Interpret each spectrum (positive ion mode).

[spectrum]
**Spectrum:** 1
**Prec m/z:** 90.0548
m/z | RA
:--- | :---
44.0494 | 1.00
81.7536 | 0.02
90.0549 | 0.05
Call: Ion C3H8NO2+, likely [M+H]+ of C3H7NO2; structure open. Likely class: Carboxylic acids and derivatives. This scan alone may not settle the call. Observed at 61 s. Energy setting: 50.
Chance of each structure for C3H7NO2 [M+H]+: Alanine, CC(N)C(=O)O (0.46); Sarcosine, CNCC(=O)O (0.12); not listed (0.42)
Assigned peaks: 44.0494 C2H6N+ (CH2O2 lost); 90.0549 C3H8NO2+ (precursor)

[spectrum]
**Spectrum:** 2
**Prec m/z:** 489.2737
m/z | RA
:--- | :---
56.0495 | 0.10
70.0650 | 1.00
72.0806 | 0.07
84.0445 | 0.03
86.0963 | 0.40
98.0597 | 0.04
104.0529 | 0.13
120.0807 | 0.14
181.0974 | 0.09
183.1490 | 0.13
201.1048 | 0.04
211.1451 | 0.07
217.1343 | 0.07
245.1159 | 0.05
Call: Small ions: 120.0807 C8H10N+, 86.0963 C5H12N+, 72.0806 C4H10N+, 70.0650 C4H8N+, 56.0495 C3H6N+. Possible markers: 86.0963 (leucine or isoleucine immonium), 70.0650 (proline immonium). Observed at 62 s. Energy setting: 50.

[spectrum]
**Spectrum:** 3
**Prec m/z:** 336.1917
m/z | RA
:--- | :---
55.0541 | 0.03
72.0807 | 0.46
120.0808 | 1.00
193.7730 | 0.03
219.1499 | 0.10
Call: Ion C17H26N3O4+, likely [M+H]+ of C17H25N3O4; structure open. Observed at 64 s. Energy setting: 50.
Chance of each structure for C17H25N3O4 [M+H]+: Phe-Val-Ala, CC(NC(=O)C(NC(=O)C(N)Cc1ccccc1)C(C)C)C(=O)O (0.30); Val-Phe-Ala, CC(NC(=O)C(Cc1ccccc1)NC(=O)C(N)C(C)C)C(=O)O (0.09); Val-Ala-Phe, CC(NC(=O)C(N)C(C)C)C(=O)NC(Cc1ccccc1)C(=O)O (0.04); not listed (0.57)
Assigned peaks: 72.0807 C4H10N+; 120.0808 C8H10N+; 219.1499 C13H19N2O+ (C4H7NO3 lost)

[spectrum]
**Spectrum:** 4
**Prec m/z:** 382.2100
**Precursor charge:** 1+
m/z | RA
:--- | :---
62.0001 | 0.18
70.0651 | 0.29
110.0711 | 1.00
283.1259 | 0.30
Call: [M+K]+ of C17H33N3O4; a weak lead is Leu-Ile-Val, CCC(C)C(NC(=O)C(N)CC(C)C)C(=O)NC(C(=O)O)C(C)C or something close to it. Another ion of the same compound would help confirm this. Observed at 64 s. Energy setting: 50.
Assigned peaks: 70.0651 C4H8N+; 110.0711 C5H8N3+

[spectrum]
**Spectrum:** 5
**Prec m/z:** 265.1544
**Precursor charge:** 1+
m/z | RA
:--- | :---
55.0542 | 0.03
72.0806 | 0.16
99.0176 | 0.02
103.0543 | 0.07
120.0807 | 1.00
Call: Likely Phenylalanylvaline, CC(C)C(NC(=O)C(N)Cc1ccccc1)C(=O)O or a close isomer (C14H20N2O3, [M+H]+). Observed at 65 s. Energy setting: 50.
Chance of each structure for C14H20N2O3 [M+H]+: Phenylalanylvaline, CC(C)C(NC(=O)C(N)Cc1ccccc1)C(=O)O (0.79); not listed (0.21)
Assigned peaks: 72.0806 C4H10N+ (C10H11NO3 lost); 103.0543 C8H7+ (C6H14N2O3 lost); 120.0807 C8H10N+ (C6H11NO3 lost)

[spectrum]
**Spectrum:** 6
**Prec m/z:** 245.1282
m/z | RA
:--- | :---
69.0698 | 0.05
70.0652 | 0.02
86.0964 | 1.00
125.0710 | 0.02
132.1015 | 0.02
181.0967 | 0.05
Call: [M+H]+ of C14H16N2O2; a weak lead is cyclo(L-Phe-D-Pro), O=C1NC(Cc2ccccc2)C(=O)N2CCCC12 or something close to it. The spectrum may be mixed. Observed at 64 s. Energy setting: 50.
Chance of each structure for C14H16N2O2 [M+H]+: cyclo(L-Phe-D-Pro), O=C1NC(Cc2ccccc2)C(=O)N2CCCC12 (0.44); not listed (0.56)
Assigned peaks: 69.0698 C5H9+ (C9H8N2O2 lost); 86.0964 C5H12N+ (C9H5NO2 lost); 181.0967 C9H13N2O2+ (C5H4 lost)

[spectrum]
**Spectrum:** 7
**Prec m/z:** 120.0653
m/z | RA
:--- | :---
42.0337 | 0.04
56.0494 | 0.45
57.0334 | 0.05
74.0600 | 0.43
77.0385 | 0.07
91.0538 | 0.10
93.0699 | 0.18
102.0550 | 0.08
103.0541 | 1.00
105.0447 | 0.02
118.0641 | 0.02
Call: The ion is C4H10NO3+. Observed at 70 s. Energy setting: 50.

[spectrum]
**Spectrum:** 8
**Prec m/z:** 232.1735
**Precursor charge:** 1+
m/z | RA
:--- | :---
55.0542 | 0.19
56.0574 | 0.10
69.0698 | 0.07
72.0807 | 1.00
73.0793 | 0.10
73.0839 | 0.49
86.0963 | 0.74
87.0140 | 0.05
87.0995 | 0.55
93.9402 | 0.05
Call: [M+H]+ of C11H22N2O3; a weak lead is ValylIsoleucine, CCC(C)C(NC(=O)C(N)C(C)C)C(=O)O or something close to it. Likely class: Carboxylic acids and derivatives. The selected precursor is its M+1 isotope peak. Observed at 70 s. Energy setting: 50.

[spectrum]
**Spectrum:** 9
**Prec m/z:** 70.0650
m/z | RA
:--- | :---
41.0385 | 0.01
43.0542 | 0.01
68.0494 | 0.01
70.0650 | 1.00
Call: The ion is C4H8N+. May be an in-source fragment. Observed at 68 s. Energy setting: 50.
Assigned peaks: 41.0385 C3H5+ (CH3N lost); 43.0542 C3H7+ (HCN lost); 70.0650 C4H8N+ (precursor)

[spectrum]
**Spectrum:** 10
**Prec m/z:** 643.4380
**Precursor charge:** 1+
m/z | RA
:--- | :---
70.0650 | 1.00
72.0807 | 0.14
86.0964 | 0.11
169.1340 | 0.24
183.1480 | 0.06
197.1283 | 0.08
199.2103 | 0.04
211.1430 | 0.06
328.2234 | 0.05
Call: Best ion formula, uncertain: C31H59N6O8+. Observed at 62 s. Energy setting: 50.
Assigned peaks: 70.0650 C4H8N+; 72.0807 C4H10N+; 86.0964 C5H12N+; 169.1340 C9H17N2O+; 197.1283 C10H17N2O2+; 328.2234 C16H30N3O4+

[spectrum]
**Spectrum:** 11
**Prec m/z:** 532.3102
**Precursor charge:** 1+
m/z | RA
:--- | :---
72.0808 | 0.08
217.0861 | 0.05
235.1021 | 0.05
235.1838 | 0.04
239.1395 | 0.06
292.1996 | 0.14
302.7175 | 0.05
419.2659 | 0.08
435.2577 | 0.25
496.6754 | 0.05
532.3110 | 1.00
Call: Ion C25H43N5NaO6+, likely [M+Na]+ of C25H43N5O6; structure open. This scan alone may not settle the call. Observed at 66 s. Energy setting: 50.
Chance of each structure for C25H43N5O6 [M+Na]+: CC(C)C(N)C(=O)NC(C(=O)NC(C(=O)N1CCCC1C(=O)N1CCCC1C(=O)O)C(C)C)C(C)C (0.10); CC(C)CC(N)C(=O)NC(C)C(=O)NC(CC(C)C)C(=O)N1CCCC1C(=O)N1CCCC1C(=O)O (0.06); CCC(C)C(NC(=O)C(C)N)C(=O)NC(CC(C)C)C(=O)N1CCCC1C(=O)N1CCCC1C(=O)O (0.03); not listed (0.81)
Assigned peaks: 72.0808 C4H10N+; 217.0861 C13H13O3+; 235.1021 C5H16N4NaO5+; 292.1996 C14H27N3NaO2+; 419.2659 C22H35N4O4+ (C3H8NNaO2 lost); 435.2577 C20H36N4NaO5+ (C5H7NO lost); 532.3110 C25H43N5NaO6+ (precursor)

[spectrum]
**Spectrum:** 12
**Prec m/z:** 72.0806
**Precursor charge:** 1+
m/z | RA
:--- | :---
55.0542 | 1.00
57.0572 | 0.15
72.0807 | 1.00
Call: The ion is C4H10N+. May be an in-source fragment. Observed at 69 s. Energy setting: 50.
Assigned peaks: 55.0542 C4H7+ (NH3 lost); 72.0807 C4H10N+ (precursor)

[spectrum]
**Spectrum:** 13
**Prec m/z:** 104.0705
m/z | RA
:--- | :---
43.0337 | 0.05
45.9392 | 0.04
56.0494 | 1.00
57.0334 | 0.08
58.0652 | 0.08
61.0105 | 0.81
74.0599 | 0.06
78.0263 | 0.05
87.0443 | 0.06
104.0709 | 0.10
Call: Ion C4H10NO2+, likely [M+H]+ of C4H9NO2; structure open. Observed at 66 s. Energy setting: 50.
Chance of each structure for C4H9NO2 [M+H]+: (3-aminooxetan-3-yl)methanol, NC1(CO)COC1 (0.11); not listed (0.89)
Assigned peaks: 56.0494 C3H6N+ (CH4O2 lost); 57.0334 C3H5O+ (CH5NO lost); 58.0652 C3H8N+ (CH2O2 lost); 74.0599 C3H8NO+ (CH2O lost); 87.0443 C4H7O2+ (NH3 lost); 104.0709 C4H10NO2+ (precursor)

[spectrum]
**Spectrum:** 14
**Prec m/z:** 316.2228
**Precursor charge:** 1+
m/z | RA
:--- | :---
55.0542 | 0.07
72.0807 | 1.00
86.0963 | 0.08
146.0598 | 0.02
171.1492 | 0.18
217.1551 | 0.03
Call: Likely CC(C)C(N)C(=O)NC(C(=O)NC(C(=O)O)C(C)C)C(C)C or a close isomer (C15H29N3O4, [M+H]+). Observed at 62 s. Energy setting: 50.
Chance of each structure for C15H29N3O4 [M+H]+: CC(C)C(N)C(=O)NC(C(=O)NC(C(=O)O)C(C)C)C(C)C (0.77); not listed (0.23)
Assigned peaks: 55.0542 C4H7+; 72.0807 C4H10N+; 86.0963 C5H12N+; 171.1492 C9H19N2O+ (C6H11NO3 lost)

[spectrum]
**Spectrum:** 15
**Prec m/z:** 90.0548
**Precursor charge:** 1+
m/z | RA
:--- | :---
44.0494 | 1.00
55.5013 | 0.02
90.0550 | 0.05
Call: Ion C3H8NO2+, likely [M+H]+ of C3H7NO2; structure open. This scan alone may not settle the call. Observed at 70 s. Energy setting: 50.
Chance of each structure for C3H7NO2 [M+H]+: Alanine, CC(N)C(=O)O (0.31); Sarcosine, CNCC(=O)O (0.03); beta-Alanine, NCCC(=O)O (0.03); not listed (0.63)
Assigned peaks: 44.0494 C2H6N+ (CH2O2 lost); 90.0550 C3H8NO2+ (precursor)

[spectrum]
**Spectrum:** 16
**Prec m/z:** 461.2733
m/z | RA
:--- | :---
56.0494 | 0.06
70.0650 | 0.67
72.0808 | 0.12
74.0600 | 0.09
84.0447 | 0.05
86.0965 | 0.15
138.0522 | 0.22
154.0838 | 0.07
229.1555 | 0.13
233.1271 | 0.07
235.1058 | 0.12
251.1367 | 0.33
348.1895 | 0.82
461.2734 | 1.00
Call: Ion C22H38N4NaO5+, likely [M+Na]+ of C22H38N4O5; structure open. Observed at 61 s. Energy setting: 50.
Chance of each structure for C22H38N4O5 [M+Na]+: CC(C)CC(N)C(=O)N1CCCC1C(=O)N1CCCC1C(=O)NC(CC(C)C)C(=O)O (0.05); CCC(C)C(N)C(=O)N1CCCC1C(=O)N1CCCC1C(=O)NC(C(=O)O)C(C)CC (in silico) (0.04); CCC(C)C(N)C(=O)N1CCCC1C(=O)N1CCCC1C(=O)NC(CC(C)C)C(=O)O (in silico) (0.04); not listed (0.87)
Assigned peaks: 56.0494 C3H6N+; 70.0650 C4H8N+; 72.0808 C4H10N+; 74.0600 C3H8NO+; 84.0447 C4H6NO+; 86.0965 C5H12N+; 138.0522 C5H9NNaO2+; 154.0838 C6H13NNaO2+; 229.1555 C14H22NaO+; 235.1058 C10H16N2NaO3+; 251.1367 C11H20N2NaO3+; 348.1895 C16H27N3NaO4+ (C6H11NO lost); 461.2734 C22H38N4NaO5+ (precursor)

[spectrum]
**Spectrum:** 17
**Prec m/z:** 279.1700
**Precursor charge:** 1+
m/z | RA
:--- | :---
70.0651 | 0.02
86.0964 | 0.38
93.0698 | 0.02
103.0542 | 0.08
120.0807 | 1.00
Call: [M+H]+ of C15H22N2O3; a weak lead is H-Phe-Leu-OH, CC(C)CC(NC(=O)C(N)Cc1ccccc1)C(=O)O or something close to it. Likely class: Carboxylic acids and derivatives. Observed at 63 s. Energy setting: 50.
Assigned peaks: 86.0964 C5H12N+ (C10H11NO3 lost); 103.0542 C8H7+ (C7H16N2O3 lost); 120.0807 C8H10N+ (C7H13NO3 lost)

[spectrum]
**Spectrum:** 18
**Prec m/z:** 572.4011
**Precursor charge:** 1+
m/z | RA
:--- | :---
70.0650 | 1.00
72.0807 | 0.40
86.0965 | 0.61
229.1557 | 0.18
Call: Best ion formula, uncertain: C28H54N5O7+. The call may need more than this one scan. Observed at 67 s. Energy setting: 50.
Assigned peaks: 70.0650 C4H8N+; 72.0807 C4H10N+; 86.0965 C5H12N+

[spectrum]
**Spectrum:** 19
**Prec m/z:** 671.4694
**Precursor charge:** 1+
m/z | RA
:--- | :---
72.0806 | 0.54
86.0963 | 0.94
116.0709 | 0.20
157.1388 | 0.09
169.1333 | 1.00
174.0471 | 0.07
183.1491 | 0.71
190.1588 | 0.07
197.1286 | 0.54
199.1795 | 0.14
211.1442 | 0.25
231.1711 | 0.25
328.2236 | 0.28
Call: Ranked ion formulas (unconfirmed): C33H63N6O8+, score 0.37. Small ions: 169.1333 C9H17N2O+, 116.0709 C5H10NO2+, 86.0963 C5H12N+, 72.0806 C4H10N+. Possible markers: 86.0963 (leucine or isoleucine immonium). Observed at 62 s. Energy setting: 50.

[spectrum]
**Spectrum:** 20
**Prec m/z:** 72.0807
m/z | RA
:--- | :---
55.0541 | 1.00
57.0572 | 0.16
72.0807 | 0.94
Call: The ion is C4H10N+. May be an in-source fragment. Observed at 64 s. Energy setting: 50.
Assigned peaks: 55.0541 C4H7+ (NH3 lost); 72.0807 C4H10N+ (precursor)

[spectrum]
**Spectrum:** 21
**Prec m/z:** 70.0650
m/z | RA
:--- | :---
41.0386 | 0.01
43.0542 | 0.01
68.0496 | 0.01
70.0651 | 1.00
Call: The ion is C4H8N+. Observed at 63 s. Energy setting: 50.
Assigned peaks: 41.0386 C3H5+ (CH3N lost); 43.0542 C3H7+ (HCN lost); 70.0651 C4H8N+ (precursor)

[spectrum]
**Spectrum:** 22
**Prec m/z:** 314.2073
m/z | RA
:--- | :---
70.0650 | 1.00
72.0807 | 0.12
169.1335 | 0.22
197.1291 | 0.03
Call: [M+H]+ of C15H27N3O4; a weak lead is Pro-Val-Val, CC(C)C(NC(=O)C(NC(=O)C1CCCN1)C(C)C)C(=O)O or something close to it. Observed at 64 s. Energy setting: 50.
Chance of each structure for C15H27N3O4 [M+H]+: Pro-Val-Val, CC(C)C(NC(=O)C(NC(=O)C1CCCN1)C(C)C)C(=O)O (0.67); not listed (0.33)
Assigned peaks: 70.0650 C4H8N+; 72.0807 C4H10N+; 169.1335 C9H17N2O+ (C6H11NO3 lost)

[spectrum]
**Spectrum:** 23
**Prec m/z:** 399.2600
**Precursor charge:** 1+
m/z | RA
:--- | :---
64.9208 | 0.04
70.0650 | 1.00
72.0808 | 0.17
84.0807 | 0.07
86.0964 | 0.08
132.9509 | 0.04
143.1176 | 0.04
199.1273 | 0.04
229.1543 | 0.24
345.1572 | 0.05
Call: [M+H]+ of C19H34N4O5; a weak lead is CCC(C)C(NC(=O)C1CCCN1C(=O)C(NC(=O)C(C)N)C(C)C)C(=O)O or something close to it. Observed at 65 s. Energy setting: 50.
Chance of each structure for C19H34N4O5 [M+H]+: CCC(C)C(NC(=O)C1CCCN1C(=O)C(NC(=O)C(C)N)C(C)C)C(=O)O (0.19); CC(C)CC(NC(=O)C1CCCN1C(=O)C(NC(=O)C(C)N)C(C)C)C(=O)O (in silico) (0.03); not listed (0.78)
Assigned peaks: 70.0650 C4H8N+; 72.0808 C4H10N+; 84.0807 C5H10N+; 86.0964 C5H12N+; 229.1543 C11H21N2O3+ (C8H14N2O2 lost)

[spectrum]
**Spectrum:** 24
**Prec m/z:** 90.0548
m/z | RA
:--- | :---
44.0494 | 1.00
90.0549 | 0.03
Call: Ion C3H8NO2+, likely [M+H]+ of C3H7NO2; structure open. This scan alone may not settle the call. Observed at 65 s. Energy setting: 50.
Chance of each structure for C3H7NO2 [M+H]+: Alanine, CC(N)C(=O)O (0.31); beta-Alanine, NCCC(=O)O (0.03); Sarcosine, CNCC(=O)O (0.03); not listed (0.63)
Assigned peaks: 44.0494 C2H6N+ (CH2O2 lost); 90.0549 C3H8NO2+ (precursor)

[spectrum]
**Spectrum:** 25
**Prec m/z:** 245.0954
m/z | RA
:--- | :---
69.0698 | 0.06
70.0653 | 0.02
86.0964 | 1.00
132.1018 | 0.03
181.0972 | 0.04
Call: Ion C10H17N2O3S+, likely [M+H]+ of C10H16N2O3S; structure open. Likely class: Carboxylic acids and derivatives. The spectrum may be mixed. Observed at 64 s. Energy setting: 50.
Chance of each structure for C10H16N2O3S [M+H]+: Cyclo(L-Pro-OMet), C[S+]([O-])CCC1NC(=O)C2CCCN2C1=O (0.15); not listed (0.85)
Assigned peaks: 69.0698 C5H9+ (C5H8N2O3S lost); 86.0964 C5H12N+ (C5H5NO3S lost)

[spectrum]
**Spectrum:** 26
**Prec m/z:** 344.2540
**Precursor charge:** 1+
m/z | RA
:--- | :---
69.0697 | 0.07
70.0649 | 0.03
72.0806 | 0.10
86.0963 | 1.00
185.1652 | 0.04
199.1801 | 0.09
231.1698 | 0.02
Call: [M+H]+ of C17H33N3O4; a weak lead is Leu-Ile-Val, CCC(C)C(NC(=O)C(N)CC(C)C)C(=O)NC(C(=O)O)C(C)C or something close to it. Observed at 61 s. Energy setting: 50.
Chance of each structure for C17H33N3O4 [M+H]+: Ile-Ile-Val, CCC(C)C(N)C(=O)NC(C(=O)NC(C(=O)O)C(C)C)C(C)CC (0.18); Leu-Ile-Val, CCC(C)C(NC(=O)C(N)CC(C)C)C(=O)NC(C(=O)O)C(C)C (0.07); Ile-Leu-Val, CCC(C)C(N)C(=O)NC(CC(C)C)C(=O)NC(C(=O)O)C(C)C (0.07); Leu-Leu-Val, CC(C)CC(N)C(=O)NC(CC(C)C)C(=O)NC(C(=O)O)C(C)C (0.05); not listed (0.63)
Assigned peaks: 69.0697 C5H9+; 72.0806 C4H10N+; 86.0963 C5H12N+; 185.1652 C10H21N2O+ (C7H13NO3 lost); 199.1801 C11H23N2O+ (C6H11NO3 lost)

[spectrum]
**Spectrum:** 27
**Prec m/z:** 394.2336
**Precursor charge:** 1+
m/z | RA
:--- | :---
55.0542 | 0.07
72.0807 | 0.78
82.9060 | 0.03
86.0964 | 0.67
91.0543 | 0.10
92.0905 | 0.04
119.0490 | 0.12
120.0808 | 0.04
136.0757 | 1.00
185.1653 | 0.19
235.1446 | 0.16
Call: [M+H]+ of C20H31N3O5; a weak lead is Tyr-Val-Leu, CC(C)CC(NC(=O)C(NC(=O)C(N)Cc1ccc(O)cc1)C(C)C)C(=O)O or something close to it. Observed at 65 s. Energy setting: 50.
Chance of each structure for C20H31N3O5 [M+H]+: Tyr-Val-Leu, CC(C)CC(NC(=O)C(NC(=O)C(N)Cc1ccc(O)cc1)C(C)C)C(=O)O (0.25); Tyr-Val-Ile, CCC(C)C(NC(=O)C(NC(=O)C(N)Cc1ccc(O)cc1)C(C)C)C(=O)O (0.07); not listed (0.68)
Assigned peaks: 55.0542 C4H7+; 72.0807 C4H10N+; 86.0964 C5H12N+; 91.0543 C7H7+; 119.0490 C8H7O+; 120.0808 C8H10N+; 136.0757 C8H10NO+; 185.1653 C10H21N2O+; 235.1446 C13H19N2O2+ (C7H13NO3 lost)

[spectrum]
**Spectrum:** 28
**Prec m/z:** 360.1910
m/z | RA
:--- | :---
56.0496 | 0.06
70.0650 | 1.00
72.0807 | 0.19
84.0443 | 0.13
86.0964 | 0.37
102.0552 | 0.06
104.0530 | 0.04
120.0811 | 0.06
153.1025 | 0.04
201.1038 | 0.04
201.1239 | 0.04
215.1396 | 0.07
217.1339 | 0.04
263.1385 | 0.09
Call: Likely Pro-Pro-Phe, O=C(O)C(Cc1ccccc1)NC(=O)C1CCCN1C(=O)C1CCCN1 or a close isomer (C19H25N3O4, [M+H]+). The spectrum may be mixed. Observed at 66 s. Energy setting: 50.
Chance of each structure for C19H25N3O4 [M+H]+: Pro-Pro-Phe, O=C(O)C(Cc1ccccc1)NC(=O)C1CCCN1C(=O)C1CCCN1 (0.70); not listed (0.30)
Assigned peaks: 56.0496 C3H6N+; 70.0650 C4H8N+; 72.0807 C4H10N+; 84.0443 C4H6NO+; 86.0964 C5H12N+; 102.0552 C4H8NO2+; 120.0811 C8H10N+; 153.1025 C8H13N2O+; 215.1396 C10H19N2O3+ (C9H7NO lost); 217.1339 C13H17N2O+ (C6H9NO3 lost); 263.1385 C14H19N2O3+ (C5H7NO lost)

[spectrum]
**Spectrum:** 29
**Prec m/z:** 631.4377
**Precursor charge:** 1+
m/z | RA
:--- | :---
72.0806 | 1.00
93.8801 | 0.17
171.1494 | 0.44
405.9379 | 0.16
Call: Best ion formula, uncertain: C30H59N6O8+. This scan alone may not settle the call. Observed at 66 s. Energy setting: 50.
Chance of each structure for C15H29N3O4 [2M+H]+: CC(C)C(N)C(=O)NC(C(=O)NC(C(=O)O)C(C)C)C(C)C (0.30); not listed (0.70)
Assigned peaks: 72.0806 C4H10N+; 171.1494 C9H19N2O+

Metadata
Species: Escherichia coli
Acquired on: Thermo Orbitrap Exploris 240
Sample metadata: strain: clinical isolate; material: culture supernatant; time: 2 h; treatment: untreated growth control
Title: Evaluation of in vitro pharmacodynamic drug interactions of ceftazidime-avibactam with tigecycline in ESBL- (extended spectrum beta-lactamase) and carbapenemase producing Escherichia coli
